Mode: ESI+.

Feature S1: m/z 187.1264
187.1264:38[C9H19N2S+ (precursor)] 163.9646:6 134.9621:7 119.9752:23 118.9674:24 117.9595:5 116.9516:6 88.0215:100[C3H6NS+ loss of C6H13N] 83.0855:28[C6H11+ (*C1CCCCC1)] 55.0545:11[C4H7+ loss of C5H12N2S]
Interpretation: Likely 3-cyclohexyl-1,1-dimethylthiourea, CN(C)C(=S)NC1CCCCC1 (C9H18N2S, [M+H]+). Class: Thioureas. Confidence 0.73. RT 5.5 min.
Ranked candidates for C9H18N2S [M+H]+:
0.73 3-cyclohexyl-1,1-dimethylthiourea, CN(C)C(=S)NC1CCCCC1
0.27 not listed

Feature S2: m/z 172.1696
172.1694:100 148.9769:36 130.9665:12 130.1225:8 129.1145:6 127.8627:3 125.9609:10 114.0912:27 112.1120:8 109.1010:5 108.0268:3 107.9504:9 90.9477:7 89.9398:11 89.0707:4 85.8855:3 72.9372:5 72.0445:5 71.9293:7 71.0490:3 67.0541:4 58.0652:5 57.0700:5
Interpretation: Ion formula C10H22NO+; adduct and structure open. RT 5.7 min.

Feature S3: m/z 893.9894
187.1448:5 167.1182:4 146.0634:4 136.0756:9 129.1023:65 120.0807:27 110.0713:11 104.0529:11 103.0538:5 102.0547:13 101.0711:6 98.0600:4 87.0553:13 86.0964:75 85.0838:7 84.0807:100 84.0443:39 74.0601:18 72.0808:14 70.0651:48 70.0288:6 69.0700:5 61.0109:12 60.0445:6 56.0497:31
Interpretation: Low-mass fragments fit 136.0756 C8H10NO+, 129.1023 C6H13N2O+, 120.0807 C8H10N+, 110.0713 C5H8N3+, 102.0547 C4H8NO2+, 101.0711 C4H9N2O+, 87.0553 C3H7N2O+, 86.0964 C5H12N+, 84.0807 C5H10N+, 84.0443 C4H6NO+, 74.0601 C3H8NO+, 72.0808 C4H10N+, 70.0651 C4H8N+, 70.0288 C3H4NO+, 69.0700 C5H9+, 60.0445 C2H6NO+, 56.0497 C3H6N+. Possible markers: 120.0807 (phenylalanine immonium), 86.0964 (leucine or isoleucine immonium), 84.0807 (lysine or pipecolate immonium). RT 5.5 min.

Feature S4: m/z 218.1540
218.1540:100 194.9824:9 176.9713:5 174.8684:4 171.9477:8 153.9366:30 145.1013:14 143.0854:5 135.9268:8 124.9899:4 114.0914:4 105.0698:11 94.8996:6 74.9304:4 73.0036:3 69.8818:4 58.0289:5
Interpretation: Ion formula probably C14H20NO+. RT 5.7 min.

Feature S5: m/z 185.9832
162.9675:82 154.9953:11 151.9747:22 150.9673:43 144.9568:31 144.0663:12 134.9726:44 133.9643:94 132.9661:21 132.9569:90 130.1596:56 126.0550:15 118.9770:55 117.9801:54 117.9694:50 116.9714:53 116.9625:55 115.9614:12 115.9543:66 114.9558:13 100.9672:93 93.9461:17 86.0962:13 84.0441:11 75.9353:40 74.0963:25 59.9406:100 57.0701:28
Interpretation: Reads as inorganic or metal-containing ion. Confidence 0.80. RT 5.6 min.

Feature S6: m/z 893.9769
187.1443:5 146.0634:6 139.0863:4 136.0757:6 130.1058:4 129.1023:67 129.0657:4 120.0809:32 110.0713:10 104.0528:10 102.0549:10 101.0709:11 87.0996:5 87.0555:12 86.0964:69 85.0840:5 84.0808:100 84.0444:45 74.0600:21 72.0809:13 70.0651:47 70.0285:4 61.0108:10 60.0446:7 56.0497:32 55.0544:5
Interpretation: Low-mass fragments fit 136.0757 C8H10NO+, 129.1023 C6H13N2O+, 120.0809 C8H10N+, 110.0713 C5H8N3+, 102.0549 C4H8NO2+, 101.0709 C4H9N2O+, 87.0555 C3H7N2O+, 86.0964 C5H12N+, 84.0808 C5H10N+, 84.0444 C4H6NO+, 74.0600 C3H8NO+, 72.0809 C4H10N+, 70.0651 C4H8N+, 60.0446 C2H6NO+, 56.0497 C3H6N+, 55.0544 C4H7+. Possible markers: 120.0809 (phenylalanine immonium), 86.0964 (leucine or isoleucine immonium), 84.0808 (lysine or pipecolate immonium). RT 5.7 min.

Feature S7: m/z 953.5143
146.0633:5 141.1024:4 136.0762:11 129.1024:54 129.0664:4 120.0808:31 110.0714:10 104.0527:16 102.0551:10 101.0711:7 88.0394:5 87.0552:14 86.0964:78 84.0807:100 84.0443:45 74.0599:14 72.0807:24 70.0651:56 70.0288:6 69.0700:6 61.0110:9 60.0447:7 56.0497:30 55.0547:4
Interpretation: Low-mass fragments fit 129.1024 C6H13N2O+, 120.0808 C8H10N+, 110.0714 C5H8N3+, 102.0551 C4H8NO2+, 101.0711 C4H9N2O+, 88.0394 C3H6NO2+, 87.0552 C3H7N2O+, 86.0964 C5H12N+, 84.0807 C5H10N+, 84.0443 C4H6NO+, 74.0599 C3H8NO+, 72.0807 C4H10N+, 70.0651 C4H8N+, 70.0288 C3H4NO+, 69.0700 C5H9+, 60.0447 C2H6NO+, 56.0497 C3H6N+. Possible markers: 120.0808 (phenylalanine immonium), 86.0964 (leucine or isoleucine immonium), 84.0807 (lysine or pipecolate immonium). RT 5.6 min.

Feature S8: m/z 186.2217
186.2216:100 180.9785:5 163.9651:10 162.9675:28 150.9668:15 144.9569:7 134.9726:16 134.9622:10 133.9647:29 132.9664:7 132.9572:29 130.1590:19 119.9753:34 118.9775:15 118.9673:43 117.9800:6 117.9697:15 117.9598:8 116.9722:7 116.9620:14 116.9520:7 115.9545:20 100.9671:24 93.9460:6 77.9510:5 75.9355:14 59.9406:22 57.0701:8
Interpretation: Ion formula C12H28N+; adduct and structure open. Much of the strong signal is not assigned to this ion. RT 5.7 min.

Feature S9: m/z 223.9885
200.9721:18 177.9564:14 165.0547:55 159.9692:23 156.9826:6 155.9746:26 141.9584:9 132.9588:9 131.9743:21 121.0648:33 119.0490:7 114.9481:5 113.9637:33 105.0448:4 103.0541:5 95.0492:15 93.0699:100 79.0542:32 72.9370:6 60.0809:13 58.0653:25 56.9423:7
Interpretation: Reads as inorganic or metal-containing ion. A better scan would help confirm this. Confidence 0.78. RT 5.7 min.

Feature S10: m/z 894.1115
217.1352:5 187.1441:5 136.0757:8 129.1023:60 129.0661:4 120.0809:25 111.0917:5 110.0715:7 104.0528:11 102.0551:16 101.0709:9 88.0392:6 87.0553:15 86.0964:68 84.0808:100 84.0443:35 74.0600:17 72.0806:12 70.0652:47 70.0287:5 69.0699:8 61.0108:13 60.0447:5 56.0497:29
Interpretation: Low-mass fragments fit 136.0757 C8H10NO+, 129.1023 C6H13N2O+, 120.0809 C8H10N+, 110.0715 C5H8N3+, 102.0551 C4H8NO2+, 101.0709 C4H9N2O+, 88.0392 C3H6NO2+, 87.0553 C3H7N2O+, 86.0964 C5H12N+, 84.0808 C5H10N+, 84.0443 C4H6NO+, 74.0600 C3H8NO+, 72.0806 C4H10N+, 70.0652 C4H8N+, 69.0699 C5H9+, 56.0497 C3H6N+. Possible markers: 120.0809 (phenylalanine immonium), 86.0964 (leucine or isoleucine immonium), 84.0808 (lysine or pipecolate immonium). RT 5.6 min.

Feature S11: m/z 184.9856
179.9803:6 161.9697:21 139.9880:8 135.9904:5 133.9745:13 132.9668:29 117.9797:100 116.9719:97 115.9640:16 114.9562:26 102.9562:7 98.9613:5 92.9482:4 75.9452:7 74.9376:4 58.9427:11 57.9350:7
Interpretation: Reads as inorganic or metal-containing ion. Confidence 0.80. RT 5.7 min.

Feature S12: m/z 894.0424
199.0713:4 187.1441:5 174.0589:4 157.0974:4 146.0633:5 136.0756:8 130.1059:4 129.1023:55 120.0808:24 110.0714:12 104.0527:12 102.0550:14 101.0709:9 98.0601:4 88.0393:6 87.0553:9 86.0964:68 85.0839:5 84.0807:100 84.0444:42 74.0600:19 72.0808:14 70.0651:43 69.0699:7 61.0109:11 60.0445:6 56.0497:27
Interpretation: Low-mass fragments fit 136.0756 C8H10NO+, 129.1023 C6H13N2O+, 120.0808 C8H10N+, 110.0714 C5H8N3+, 102.0550 C4H8NO2+, 101.0709 C4H9N2O+, 88.0393 C3H6NO2+, 87.0553 C3H7N2O+, 86.0964 C5H12N+, 84.0807 C5H10N+, 84.0444 C4H6NO+, 74.0600 C3H8NO+, 72.0808 C4H10N+, 70.0651 C4H8N+, 69.0699 C5H9+, 60.0445 C2H6NO+, 56.0497 C3H6N+. Possible markers: 120.0808 (phenylalanine immonium), 86.0964 (leucine or isoleucine immonium), 84.0807 (lysine or pipecolate immonium). RT 5.7 min.

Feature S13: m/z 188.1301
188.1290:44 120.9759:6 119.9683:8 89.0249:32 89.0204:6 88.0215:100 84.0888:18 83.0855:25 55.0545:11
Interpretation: [M+H]+ of C9H18N2S; best candidate, uncertain: 3-cyclohexyl-1,1-dimethylthiourea, CN(C)C(=S)NC1CCCCC1. The selected precursor is its M+1 isotope peak. Confidence 0.67. RT 5.6 min.

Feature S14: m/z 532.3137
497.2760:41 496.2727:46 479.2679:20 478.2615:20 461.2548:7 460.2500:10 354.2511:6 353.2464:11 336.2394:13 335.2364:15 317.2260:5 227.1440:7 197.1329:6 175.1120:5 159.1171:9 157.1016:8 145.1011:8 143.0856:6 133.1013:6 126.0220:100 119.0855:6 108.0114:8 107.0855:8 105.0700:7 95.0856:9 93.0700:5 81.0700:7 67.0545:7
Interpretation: C26H47N2O7S+; most likely C26H43NO7S as [M+NH4]+. No structure assigned. Class: Steroids and steroid derivatives. The selected precursor is its M+1 isotope peak. Confidence 0.89. RT 5.5 min.

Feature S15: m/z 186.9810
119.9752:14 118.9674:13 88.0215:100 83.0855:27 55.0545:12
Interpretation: Reads as inorganic or metal-containing ion. A better scan would help confirm this. Confidence 0.78. RT 5.6 min.

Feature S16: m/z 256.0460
256.0458:29[C11H14NO2S2+ (precursor)] 194.0093:100[C9H8NS2+ (*CCSc1nc2ccccc2s1)] 167.9934:5[C7H6NS2+ (*Sc1nc2ccccc2s1)] 165.9780:25[C7H4NS2+ (*Sc1nc2ccccc2s1)] 150.9688:5 136.0217:7[C7H6NS+ (*c1nc2ccccc2s1)]
Interpretation: Likely 2-[2-(1,3-benzothiazol-2-ylsulfanyl)ethoxy]ethanol, OCCOCCSc1nc2ccccc2s1 (C11H13NO2S2, [M+H]+). Class: Benzothiazoles. Confidence 0.79. RT 5.6 min.
Ranked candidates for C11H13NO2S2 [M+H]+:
0.79 2-[2-(1,3-benzothiazol-2-ylsulfanyl)ethoxy]ethanol, OCCOCCSc1nc2ccccc2s1
0.21 not listed

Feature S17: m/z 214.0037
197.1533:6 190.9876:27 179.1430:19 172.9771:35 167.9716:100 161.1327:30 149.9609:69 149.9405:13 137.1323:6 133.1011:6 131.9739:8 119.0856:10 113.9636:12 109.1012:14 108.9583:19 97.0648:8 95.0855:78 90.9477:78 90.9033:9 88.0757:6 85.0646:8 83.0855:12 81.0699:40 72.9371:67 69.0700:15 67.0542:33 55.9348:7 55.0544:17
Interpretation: Reads as inorganic or metal-containing ion. Confidence 0.80. RT 5.5 min.

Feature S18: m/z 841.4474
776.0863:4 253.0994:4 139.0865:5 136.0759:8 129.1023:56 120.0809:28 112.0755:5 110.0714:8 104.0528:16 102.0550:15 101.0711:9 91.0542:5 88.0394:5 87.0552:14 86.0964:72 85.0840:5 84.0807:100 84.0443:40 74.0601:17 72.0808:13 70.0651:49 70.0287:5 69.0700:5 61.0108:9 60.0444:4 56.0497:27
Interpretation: Low-mass fragments fit 136.0759 C8H10NO+, 129.1023 C6H13N2O+, 120.0809 C8H10N+, 110.0714 C5H8N3+, 102.0550 C4H8NO2+, 101.0711 C4H9N2O+, 88.0394 C3H6NO2+, 87.0552 C3H7N2O+, 86.0964 C5H12N+, 84.0807 C5H10N+, 84.0443 C4H6NO+, 74.0601 C3H8NO+, 72.0808 C4H10N+, 70.0651 C4H8N+, 56.0497 C3H6N+. Possible markers: 120.0809 (phenylalanine immonium), 86.0964 (leucine or isoleucine immonium), 84.0807 (lysine or pipecolate immonium). RT 5.7 min.

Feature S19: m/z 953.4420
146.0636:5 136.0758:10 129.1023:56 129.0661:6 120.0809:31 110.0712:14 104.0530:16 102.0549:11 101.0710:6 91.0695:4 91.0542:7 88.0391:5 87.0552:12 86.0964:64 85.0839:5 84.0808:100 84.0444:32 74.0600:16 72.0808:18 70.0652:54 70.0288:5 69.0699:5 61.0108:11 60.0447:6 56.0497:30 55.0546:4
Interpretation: Low-mass fragments fit 136.0758 C8H10NO+, 129.1023 C6H13N2O+, 129.0661 C5H9N2O2+, 120.0809 C8H10N+, 110.0712 C5H8N3+, 102.0549 C4H8NO2+, 101.0710 C4H9N2O+, 91.0542 C7H7+, 87.0552 C3H7N2O+, 86.0964 C5H12N+, 84.0808 C5H10N+, 84.0444 C4H6NO+, 74.0600 C3H8NO+, 72.0808 C4H10N+, 70.0652 C4H8N+, 70.0288 C3H4NO+, 69.0699 C5H9+, 60.0447 C2H6NO+, 56.0497 C3H6N+. Possible markers: 120.0809 (phenylalanine immonium), 86.0964 (leucine or isoleucine immonium), 84.0808 (lysine or pipecolate immonium). RT 5.5 min.

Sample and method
Source: Mus musculus
Mass spectrometer: Q Exactive
Study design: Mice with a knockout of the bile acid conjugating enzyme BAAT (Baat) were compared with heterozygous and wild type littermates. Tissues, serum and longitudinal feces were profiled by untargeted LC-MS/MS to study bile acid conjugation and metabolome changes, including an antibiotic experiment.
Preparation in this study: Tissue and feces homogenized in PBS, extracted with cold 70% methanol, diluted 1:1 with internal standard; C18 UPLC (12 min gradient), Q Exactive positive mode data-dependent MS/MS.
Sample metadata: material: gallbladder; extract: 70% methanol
Project: BAAT knockout mouse metabolome
Keywords: Mouse, bile acid, BAAT
